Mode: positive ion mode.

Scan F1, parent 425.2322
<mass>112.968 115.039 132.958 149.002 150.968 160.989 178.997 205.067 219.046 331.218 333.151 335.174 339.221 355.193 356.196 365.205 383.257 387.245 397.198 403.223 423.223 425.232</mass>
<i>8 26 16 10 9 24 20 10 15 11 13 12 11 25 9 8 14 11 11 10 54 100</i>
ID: Precursor loses C2H4 to 397.198. RT 1.0 min.

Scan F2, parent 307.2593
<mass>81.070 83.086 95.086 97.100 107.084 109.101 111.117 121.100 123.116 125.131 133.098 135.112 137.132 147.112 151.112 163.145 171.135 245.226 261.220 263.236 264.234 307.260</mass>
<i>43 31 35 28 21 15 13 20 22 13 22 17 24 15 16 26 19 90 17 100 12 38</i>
<label>"C6H9+" "C6H11+" "C7H11+" "C7H13+" "" "C8H13+ (loss of C10H23NaO2)" "C8H15+ (loss of C10H21NaO2)" "" "" "C9H17+ (loss of C9H19NaO2)" "" "" "C10H17+ (loss of C8H19NaO2)" "" "" "" "" "" "C16H30NaO+ (loss of C2H6O)" "" "" "precursor"</label>
ID: Ion formula probably C18H36NaO2+. Another ion of the same compound would help confirm this. RT 1.0 min.

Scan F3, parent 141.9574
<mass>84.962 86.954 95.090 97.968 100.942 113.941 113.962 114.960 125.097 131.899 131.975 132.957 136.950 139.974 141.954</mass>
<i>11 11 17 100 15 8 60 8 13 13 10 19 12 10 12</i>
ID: Likely inorganic or metal-containing ion. RT 1.0 min.

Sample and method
Mass spectrometer: maXis
Sample metadata: run type: blank
Project: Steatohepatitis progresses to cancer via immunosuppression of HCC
Keywords: HCC, NAFLD, NASH
Accession: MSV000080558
